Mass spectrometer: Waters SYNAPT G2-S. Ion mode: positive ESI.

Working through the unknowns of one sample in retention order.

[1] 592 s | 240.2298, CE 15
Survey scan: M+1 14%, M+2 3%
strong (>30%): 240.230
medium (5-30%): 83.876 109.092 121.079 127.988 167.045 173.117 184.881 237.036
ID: The ion is C15H30NO+. Possibly formed in the source.

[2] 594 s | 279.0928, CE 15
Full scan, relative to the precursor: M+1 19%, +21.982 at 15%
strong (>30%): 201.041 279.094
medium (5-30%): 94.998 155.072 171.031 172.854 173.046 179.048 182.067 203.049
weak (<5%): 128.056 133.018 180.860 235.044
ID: [M+H]+ of C18H15OP: Triphenylphosphine oxide, O=P(c1ccccc1)(c1ccccc1)c1ccccc1. Some main peaks are unassigned, so the spectrum may be mixed.

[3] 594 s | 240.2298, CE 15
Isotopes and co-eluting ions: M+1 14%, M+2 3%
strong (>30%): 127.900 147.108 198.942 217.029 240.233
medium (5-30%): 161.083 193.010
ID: Ion formula probably C15H30NO+. Possibly formed in the source. Some main peaks are unassigned, so the spectrum may be mixed.

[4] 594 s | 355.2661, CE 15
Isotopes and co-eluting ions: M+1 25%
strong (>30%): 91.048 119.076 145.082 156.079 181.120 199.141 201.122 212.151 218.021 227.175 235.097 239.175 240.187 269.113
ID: Ion formula probably C24H35O2+. The call may need more than this one scan. Some main peaks are unassigned, so the spectrum may be mixed.

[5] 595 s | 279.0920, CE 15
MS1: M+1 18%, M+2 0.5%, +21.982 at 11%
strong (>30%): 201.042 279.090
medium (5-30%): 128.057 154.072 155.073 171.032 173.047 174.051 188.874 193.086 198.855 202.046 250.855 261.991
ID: Ion formula probably C18H16OP+. Some main peaks are unassigned, so the spectrum may be mixed.

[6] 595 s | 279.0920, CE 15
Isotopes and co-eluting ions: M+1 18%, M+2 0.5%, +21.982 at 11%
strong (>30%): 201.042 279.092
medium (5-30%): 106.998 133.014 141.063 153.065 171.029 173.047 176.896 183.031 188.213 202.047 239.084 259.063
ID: Tentatively Triphenylphosphine oxide, O=P(c1ccccc1)(c1ccccc1)c1ccccc1 (C18H15OP, [M+H]+). Some main peaks are unassigned, so the spectrum may be mixed.

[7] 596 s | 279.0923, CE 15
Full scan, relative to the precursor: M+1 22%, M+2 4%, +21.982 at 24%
strong (>30%): 201.043 [C12H10OP+ loss of C6H6] 279.094 [C18H16OP+ (precursor)]
medium (5-30%): 53.949 77.033 150.008 154.072 156.885 173.045 173.050 184.044 202.047 213.882 224.029 239.050
ID: Tentatively Triphenylphosphine oxide, O=P(c1ccccc1)(c1ccccc1)c1ccccc1 (C18H15OP, [M+H]+). Class: Benzene and substituted derivatives. A better scan would help confirm this.
Possible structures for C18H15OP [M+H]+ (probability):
- Triphenylphosphine oxide, O=P(c1ccccc1)(c1ccccc1)c1ccccc1: 0.58
- other: 0.42

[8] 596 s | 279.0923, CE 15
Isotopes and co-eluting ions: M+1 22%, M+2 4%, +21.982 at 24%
strong (>30%): 201.043 [C12H10OP+ loss of C6H6] 279.094 [C18H16OP+ (precursor)]
medium (5-30%): 128.057 160.927 171.032 173.047 198.929 201.022 217.871 255.134
weak (<5%): 164.995 174.097 183.034 261.065
ID: Tentatively Triphenylphosphine oxide, O=P(c1ccccc1)(c1ccccc1)c1ccccc1 (C18H15OP, [M+H]+). Class: Benzene and substituted derivatives.
Possible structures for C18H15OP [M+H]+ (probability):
- Triphenylphosphine oxide, O=P(c1ccccc1)(c1ccccc1)c1ccccc1: 0.62
- other: 0.38
